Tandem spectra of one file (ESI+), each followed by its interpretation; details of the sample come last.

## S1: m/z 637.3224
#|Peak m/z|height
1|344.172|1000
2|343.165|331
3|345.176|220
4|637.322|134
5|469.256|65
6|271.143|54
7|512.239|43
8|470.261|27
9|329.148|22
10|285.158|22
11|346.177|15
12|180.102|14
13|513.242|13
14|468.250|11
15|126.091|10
Likely formula C17H22N2O4 ([2M+H]+, ion C34H45N4O8+). Another ion of the same compound would help confirm this. Estimated probability 0.76. RT = 2.9 min.
Assigned peaks: m/z 271.143 C16H19N2O2+ | m/z 343.165 C19H23N2O4+ | m/z 344.172 C16H26NO7+ | m/z 637.322 precursor

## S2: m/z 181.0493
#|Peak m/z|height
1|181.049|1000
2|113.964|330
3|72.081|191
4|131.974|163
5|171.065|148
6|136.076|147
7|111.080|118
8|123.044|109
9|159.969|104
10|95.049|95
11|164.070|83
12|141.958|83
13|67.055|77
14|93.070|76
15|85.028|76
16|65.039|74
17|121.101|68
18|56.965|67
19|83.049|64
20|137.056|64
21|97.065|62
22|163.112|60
Ion formula C9H9O4+; adduct and structure open. Much of the strong signal is not assigned to this ion. RT = 2.9 min

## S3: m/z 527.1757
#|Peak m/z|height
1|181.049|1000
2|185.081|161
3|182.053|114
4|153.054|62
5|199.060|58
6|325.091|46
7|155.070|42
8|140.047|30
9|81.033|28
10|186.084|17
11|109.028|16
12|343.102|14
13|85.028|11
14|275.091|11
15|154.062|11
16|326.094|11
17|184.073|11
[M+H]+ of C24H30O13; a weak lead is COc1cc(C(=O)OCC2OC(Oc3cc(OC)c(OC)c(OC)c3)C(O)C(O)C2O)cc(OC)c1O or something close to it. Class: Tannins. Estimated probability 0.53. RT = 2.8 min.
Ranked candidates for C24H30O13 [M+H]+: COc1cc(C(=O)OCC2OC(Oc3cc(OC)c(OC)c(OC)c3)C(O)C(O)C2O)cc(OC)c1O (0.12) | COc1cc(OC)c(OC2OC(COC(=O)c3cc(OC)c(O)c(OC)c3)C(O)C(O)C2O)c(OC)c1 (in silico) (0.04) | other (0.84)
Assigned peaks: m/z 153.054 C8H9O3+ | m/z 155.070 C8H11O3+ | m/z 181.049 C9H9O4+ | m/z 185.081 C9H13O4+ | m/z 199.060 C9H11O5+ | m/z 325.091 C15H17O8+

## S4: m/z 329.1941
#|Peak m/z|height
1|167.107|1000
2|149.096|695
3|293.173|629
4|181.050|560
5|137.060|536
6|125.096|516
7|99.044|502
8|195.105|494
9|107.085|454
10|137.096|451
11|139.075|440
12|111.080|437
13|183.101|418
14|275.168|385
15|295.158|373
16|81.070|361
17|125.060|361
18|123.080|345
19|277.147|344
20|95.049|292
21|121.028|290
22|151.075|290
Precursor loses 2 H2O to 293.173. Fragments with one fitting formula: 107.085 C8H11+, 81.070 C6H9+. RT = 2.8 min

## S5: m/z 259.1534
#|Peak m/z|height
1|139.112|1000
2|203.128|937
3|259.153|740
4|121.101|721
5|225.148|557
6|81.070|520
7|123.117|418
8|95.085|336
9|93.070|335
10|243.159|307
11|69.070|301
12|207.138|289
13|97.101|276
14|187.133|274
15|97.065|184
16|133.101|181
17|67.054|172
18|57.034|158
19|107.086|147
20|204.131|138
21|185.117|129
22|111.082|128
Likely formula C13H22O5 ([M+H]+, ion C13H23O5+). A better scan would help confirm this. Estimated probability 0.88. RT = 2.9 min.
Assigned peaks: m/z 57.034 C3H5O+ | m/z 67.054 C5H7+ | m/z 69.070 C5H9+ | m/z 81.070 C6H9+ | m/z 93.070 C7H9+ | m/z 95.085 C7H11+ | m/z 97.065 C6H9O+ | m/z 97.101 C7H13+ | m/z 107.086 C8H11+ | m/z 121.101 C9H13+ | m/z 123.117 C9H15+ | m/z 133.101 C10H13+ | m/z 139.112 C9H15O+ | m/z 185.117 C10H17O3+ (C3H6O2 lost) | m/z 187.133 C10H19O3+ (C3H4O2 lost) | m/z 203.128 C10H19O4+ (C3H4O lost) | m/z 259.153 precursor

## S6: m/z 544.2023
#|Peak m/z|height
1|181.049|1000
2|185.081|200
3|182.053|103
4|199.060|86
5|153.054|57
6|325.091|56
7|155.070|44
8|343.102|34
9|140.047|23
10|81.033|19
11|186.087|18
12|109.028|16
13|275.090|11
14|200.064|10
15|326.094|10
[M+NH4]+ of C24H30O13; a weak lead is COc1cc(C(=O)OCC2OC(Oc3cc(OC)c(OC)c(OC)c3)C(O)C(O)C2O)cc(OC)c1O or something close to it. Class: Tannins. Estimated probability 0.53. RT = 2.8 min.
Ranked candidates for C24H30O13 [M+NH4]+: COc1cc(C(=O)OCC2OC(Oc3cc(OC)c(OC)c(OC)c3)C(O)C(O)C2O)cc(OC)c1O (0.38) | other (0.62)
Assigned peaks: m/z 153.054 C8H9O3+ | m/z 155.070 C8H11O3+ | m/z 181.049 C9H9O4+ | m/z 185.081 C9H13O4+ | m/z 199.060 C9H11O5+ | m/z 325.091 C15H17O8+

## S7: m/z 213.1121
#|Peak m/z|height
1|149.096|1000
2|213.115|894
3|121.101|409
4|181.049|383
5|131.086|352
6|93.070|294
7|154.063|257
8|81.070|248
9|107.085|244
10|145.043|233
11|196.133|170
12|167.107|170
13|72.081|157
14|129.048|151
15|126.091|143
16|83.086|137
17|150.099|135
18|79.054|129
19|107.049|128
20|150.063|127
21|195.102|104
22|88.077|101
Precursor loses H2O to 195.102, CH2O2 to 167.107, CH2O2 + H2O to 149.096, C5H8O4 to 81.070. Fragments with one fitting formula: 121.101 C9H13+, 107.085 C8H11+, 93.070 C7H9+, 88.077 C4H10NO+, 83.086 C6H11+, 81.070 C6H9+, 79.054 C6H7+, 72.081 C4H10N+. RT = 2.8 min

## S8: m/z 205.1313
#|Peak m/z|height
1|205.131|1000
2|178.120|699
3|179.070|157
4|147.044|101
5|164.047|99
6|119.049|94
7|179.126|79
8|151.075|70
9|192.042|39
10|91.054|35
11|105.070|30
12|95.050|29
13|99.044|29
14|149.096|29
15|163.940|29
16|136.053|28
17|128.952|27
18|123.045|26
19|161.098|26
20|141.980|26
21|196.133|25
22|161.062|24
Ion formula probably C10H18N2NaO+. Estimated probability 0.85. RT = 2.8 min.
Assigned peaks: m/z 91.054 C7H7+ | m/z 95.050 C6H7O+ | m/z 105.070 C8H9+ | m/z 149.096 C10H13O+ (H5N2Na lost) | m/z 178.120 C9H17NNaO+ (HCN lost) | m/z 205.131 precursor

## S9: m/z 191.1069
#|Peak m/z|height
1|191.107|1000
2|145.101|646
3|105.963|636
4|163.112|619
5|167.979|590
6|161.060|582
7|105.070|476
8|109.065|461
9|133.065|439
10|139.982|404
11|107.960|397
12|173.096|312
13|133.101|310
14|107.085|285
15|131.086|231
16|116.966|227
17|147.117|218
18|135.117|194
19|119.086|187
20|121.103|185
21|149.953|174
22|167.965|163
Ion formula probably C12H15O2+. Estimated probability 0.78. RT = 2.9 min.
Assigned peaks: m/z 105.070 C8H9+ (C4H6O2 lost) | m/z 107.085 C8H11+ (C4H4O2 lost) | m/z 109.065 C7H9O+ (C5H6O lost) | m/z 119.086 C9H11+ (C3H4O2 lost) | m/z 131.086 C10H11+ (C2H4O2 lost) | m/z 133.065 C9H9O+ (C3H6O lost) | m/z 133.101 C10H13+ (C2H2O2 lost) | m/z 135.117 C10H15+ (C2O2 lost) | m/z 145.101 C11H13+ (CH2O2 lost) | m/z 147.117 C11H15+ (CO2 lost) | m/z 161.060 C10H9O2+ (C2H6 lost) | m/z 163.112 C11H15O+ (CO lost) | m/z 173.096 C12H13O+ (H2O lost) | m/z 191.107 precursor

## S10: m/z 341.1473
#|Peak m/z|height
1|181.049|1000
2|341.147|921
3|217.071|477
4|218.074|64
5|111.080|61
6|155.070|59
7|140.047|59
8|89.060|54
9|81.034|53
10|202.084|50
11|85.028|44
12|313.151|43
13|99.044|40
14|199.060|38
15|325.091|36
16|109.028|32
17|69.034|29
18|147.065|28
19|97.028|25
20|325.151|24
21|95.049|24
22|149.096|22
Likely formula C17H22N2O4 ([M+Na]+, ion C17H22N2NaO4+). Another ion of the same compound would help confirm this. Estimated probability 0.89. RT = 2.9 min.
Assigned peaks: m/z 81.034 C5H5O+ | m/z 85.028 C4H5O2+ | m/z 99.044 C5H7O2+ | m/z 111.080 C7H11O+ | m/z 140.047 C8H7NNa+ | m/z 155.070 C8H11O3+ | m/z 181.049 C9H9O4+ | m/z 202.084 C10H13NNaO2+ | m/z 217.071 C10H12NNaO3+• | m/z 313.151 C16H22N2NaO3+ (CO lost) | m/z 341.147 precursor

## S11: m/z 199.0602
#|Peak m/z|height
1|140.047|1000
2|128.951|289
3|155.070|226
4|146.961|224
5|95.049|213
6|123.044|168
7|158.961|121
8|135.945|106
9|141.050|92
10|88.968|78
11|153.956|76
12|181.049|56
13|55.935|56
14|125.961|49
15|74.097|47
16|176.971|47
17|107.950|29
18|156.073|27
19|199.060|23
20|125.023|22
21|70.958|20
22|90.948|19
[M+H]+ of C9H10O5; a weak lead is Syringic acid, COc1cc(C(=O)O)cc(OC)c1O or something close to it. Class: Benzene and substituted derivatives. Estimated probability 0.55. RT = 2.8 min.
Ranked candidates for C9H10O5 [M+H]+: Syringic acid, COc1cc(C(=O)O)cc(OC)c1O (0.42) | 3-Hydroxy-4,5-dimethoxybenzoic acid, COc1cc(C(=O)O)cc(O)c1OC (0.18) | other (0.40)
Assigned peaks: m/z 95.049 C6H7O+ | m/z 123.044 C7H7O2+ (C2H4O3 lost) | m/z 140.047 C7H8O3+• | m/z 155.070 C8H11O3+ (CO2 lost) | m/z 181.049 C9H9O4+ (H2O lost) | m/z 199.060 precursor

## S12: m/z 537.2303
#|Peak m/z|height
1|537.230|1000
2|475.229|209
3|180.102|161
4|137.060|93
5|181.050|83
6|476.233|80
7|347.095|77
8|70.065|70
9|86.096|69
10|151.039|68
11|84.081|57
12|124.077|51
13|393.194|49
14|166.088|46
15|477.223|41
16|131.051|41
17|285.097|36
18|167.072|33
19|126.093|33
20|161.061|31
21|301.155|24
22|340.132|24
Fragments with one fitting formula: 86.096 C5H12N+, 84.081 C5H10N+, 70.065 C4H8N+. RT = 2.9 min

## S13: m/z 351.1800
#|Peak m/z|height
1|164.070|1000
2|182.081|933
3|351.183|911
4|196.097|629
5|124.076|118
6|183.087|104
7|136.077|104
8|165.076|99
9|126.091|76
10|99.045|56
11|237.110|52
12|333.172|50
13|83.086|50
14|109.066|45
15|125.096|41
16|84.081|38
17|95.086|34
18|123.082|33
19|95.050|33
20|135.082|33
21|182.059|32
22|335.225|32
Fragments with one fitting formula: 99.045 C5H7O2+, 83.086 C6H11+. RT = 2.8 min

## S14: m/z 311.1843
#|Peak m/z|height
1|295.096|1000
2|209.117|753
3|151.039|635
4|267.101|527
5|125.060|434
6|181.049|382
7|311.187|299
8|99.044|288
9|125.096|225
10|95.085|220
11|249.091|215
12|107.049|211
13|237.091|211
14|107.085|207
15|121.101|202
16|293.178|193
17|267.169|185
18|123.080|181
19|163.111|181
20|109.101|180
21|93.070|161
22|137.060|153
Ion formula probably C17H27O5+. Another ion of the same compound would help confirm this. Estimated probability 0.86. RT = 2.8 min.
Assigned peaks: m/z 93.070 C7H9+ | m/z 95.085 C7H11+ | m/z 99.044 C5H7O2+ | m/z 107.049 C7H7O+ | m/z 107.085 C8H11+ | m/z 109.101 C8H13+ | m/z 121.101 C9H13+ | m/z 123.080 C8H11O+ | m/z 125.060 C7H9O2+ | m/z 137.060 C8H9O2+ | m/z 151.039 C8H7O3+ | m/z 163.111 C11H15O+ | m/z 181.049 C9H9O4+ | m/z 209.117 C12H17O3+ | m/z 311.187 precursor

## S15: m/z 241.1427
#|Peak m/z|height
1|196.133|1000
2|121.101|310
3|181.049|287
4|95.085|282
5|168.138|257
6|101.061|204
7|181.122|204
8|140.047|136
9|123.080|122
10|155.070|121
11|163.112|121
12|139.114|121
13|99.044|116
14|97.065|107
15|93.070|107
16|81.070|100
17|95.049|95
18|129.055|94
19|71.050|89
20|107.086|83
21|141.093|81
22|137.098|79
Ion formula probably C13H21O4+. Estimated probability 0.87. RT = 2.8 min.
Ranked candidates for C13H20O4 [M+H]+: bis(prop-2-enyl) heptanedioate, C=CCOC(=O)CCCCCC(=O)OCC=C (0.04) | C#CCOC(=O)CCCCCCCCC(=O)O (in silico) (0.03) | 9-acetyloxynona-2,7-dienyl acetate, CC(=O)OCC=CCCCC=CCOC(C)=O (0.03) | other (0.90)
Assigned peaks: m/z 71.050 C4H7O+ | m/z 81.070 C6H9+ | m/z 93.070 C7H9+ | m/z 95.049 C6H7O+ | m/z 95.085 C7H11+ | m/z 97.065 C6H9O+ | m/z 99.044 C5H7O2+ | m/z 101.061 C5H9O2+ | m/z 107.086 C8H11+ | m/z 121.101 C9H13+ | m/z 123.080 C8H11O+ | m/z 129.055 C6H9O3+ | m/z 140.047 C7H8O3+• | m/z 155.070 C8H11O3+ (C5H10O lost) | m/z 163.112 C11H15O+ (C2H6O3 lost) | m/z 181.122 C11H17O2+ (C2H4O2 lost)

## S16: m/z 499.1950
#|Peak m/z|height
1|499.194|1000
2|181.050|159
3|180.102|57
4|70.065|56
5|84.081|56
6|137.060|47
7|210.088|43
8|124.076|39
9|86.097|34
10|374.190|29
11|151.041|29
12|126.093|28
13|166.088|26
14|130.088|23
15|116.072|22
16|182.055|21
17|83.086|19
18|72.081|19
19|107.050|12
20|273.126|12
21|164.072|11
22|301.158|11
Fragments with one fitting formula: 107.050 C7H7O+, 86.097 C5H12N+, 84.081 C5H10N+, 83.086 C6H11+, 72.081 C4H10N+, 70.065 C4H8N+. RT = 2.8 min

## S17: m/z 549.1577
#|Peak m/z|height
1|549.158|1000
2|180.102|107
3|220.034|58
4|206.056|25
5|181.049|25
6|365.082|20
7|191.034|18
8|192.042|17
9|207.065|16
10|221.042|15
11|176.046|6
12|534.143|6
Ion formula probably C24H30NaO13+. Estimated probability 0.57. RT = 2.8 min.
Ranked candidates for C24H30O13 [M+Na]+: COc1cc(C(=O)OCC2OC(Oc3cc(OC)c(OC)c(OC)c3)C(O)C(O)C2O)cc(OC)c1O (0.27) | other (0.73)
Assigned peaks: m/z 181.049 C9H9O4+ | m/z 191.034 C10H7O4+ | m/z 192.042 C10H8O4+• | m/z 206.056 C9H11NaO4+• | m/z 207.065 C11H11O4+ | m/z 220.034 C9H9NaO5+• | m/z 221.042 C9H10NaO5+ | m/z 365.082 C15H18NaO9+ | m/z 549.158 precursor

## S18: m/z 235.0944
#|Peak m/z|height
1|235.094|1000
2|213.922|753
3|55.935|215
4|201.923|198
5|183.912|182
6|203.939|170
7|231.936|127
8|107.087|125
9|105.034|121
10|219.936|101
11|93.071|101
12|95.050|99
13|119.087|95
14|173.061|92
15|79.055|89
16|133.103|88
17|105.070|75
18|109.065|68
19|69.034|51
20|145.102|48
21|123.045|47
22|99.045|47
Fragments with one fitting formula: 123.045 C7H7O2+, 107.087 C8H11+, 105.070 C8H9+, 99.045 C5H7O2+, 95.050 C6H7O+, 93.071 C7H9+, 79.055 C6H7+, 69.034 C4H5O+. RT = 2.8 min

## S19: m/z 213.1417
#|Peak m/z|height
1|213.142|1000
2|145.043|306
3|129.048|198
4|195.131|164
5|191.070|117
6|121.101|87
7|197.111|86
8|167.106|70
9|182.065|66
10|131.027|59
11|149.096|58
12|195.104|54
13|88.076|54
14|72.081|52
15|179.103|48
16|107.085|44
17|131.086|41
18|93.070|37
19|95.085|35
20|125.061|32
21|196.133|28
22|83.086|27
Precursor loses H2O to 195.131. Fragments with one fitting formula: 121.101 C9H13+, 107.085 C8H11+, 95.085 C7H11+, 93.070 C7H9+, 83.086 C6H11+, 72.081 C4H10N+. RT = 2.9 min

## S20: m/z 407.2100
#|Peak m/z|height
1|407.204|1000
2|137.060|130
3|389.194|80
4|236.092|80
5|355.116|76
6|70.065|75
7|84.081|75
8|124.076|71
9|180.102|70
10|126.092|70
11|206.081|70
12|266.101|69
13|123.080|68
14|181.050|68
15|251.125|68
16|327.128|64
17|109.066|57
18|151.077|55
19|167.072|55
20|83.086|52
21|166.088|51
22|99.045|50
Fragments with one fitting formula: 126.092 C7H12NO+, 109.066 C7H9O+, 99.045 C5H7O2+, 84.081 C5H10N+, 83.086 C6H11+, 70.065 C4H8N+. RT = 2.9 min

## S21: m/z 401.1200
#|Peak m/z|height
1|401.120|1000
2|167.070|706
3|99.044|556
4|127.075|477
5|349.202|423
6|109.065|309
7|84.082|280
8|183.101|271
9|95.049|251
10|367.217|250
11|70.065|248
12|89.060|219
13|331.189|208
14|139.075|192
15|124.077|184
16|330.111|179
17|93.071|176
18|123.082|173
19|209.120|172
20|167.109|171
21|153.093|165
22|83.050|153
Fragments with one fitting formula: 93.071 C7H9+, 89.060 C4H9O2+, 84.082 C5H10N+, 83.050 C5H7O+, 70.065 C4H8N+. RT = 2.8 min

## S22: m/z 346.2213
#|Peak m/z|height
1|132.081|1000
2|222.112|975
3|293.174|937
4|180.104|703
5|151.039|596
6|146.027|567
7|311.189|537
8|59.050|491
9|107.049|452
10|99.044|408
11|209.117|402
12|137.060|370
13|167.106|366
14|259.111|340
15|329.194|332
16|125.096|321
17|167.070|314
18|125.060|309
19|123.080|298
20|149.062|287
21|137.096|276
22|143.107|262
Ion formula probably C17H32NO6+. A better scan would help confirm this. Estimated probability 0.76. RT = 2.9 min.
Assigned peaks: m/z 59.050 C3H7O+ | m/z 99.044 C5H7O2+ | m/z 107.049 C7H7O+ | m/z 123.080 C8H11O+ | m/z 125.060 C7H9O2+ | m/z 137.060 C8H9O2+ | m/z 137.096 C9H13O+ | m/z 143.107 C8H15O2+ | m/z 151.039 C8H7O3+ | m/z 167.070 C9H11O3+ | m/z 167.106 C10H15O2+ | m/z 293.174 C17H25O4+ (2 H2O + NH3 lost) | m/z 329.194 C17H29O6+ (NH3 lost)

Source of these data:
Organism: Homo sapiens
Instrument: Q Exactive
Preparation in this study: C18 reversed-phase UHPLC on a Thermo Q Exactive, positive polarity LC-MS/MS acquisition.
Method: C18 RP-UHPLC, positive mode, Q Exactive
Material: feces
Project: ONR HumanStudy
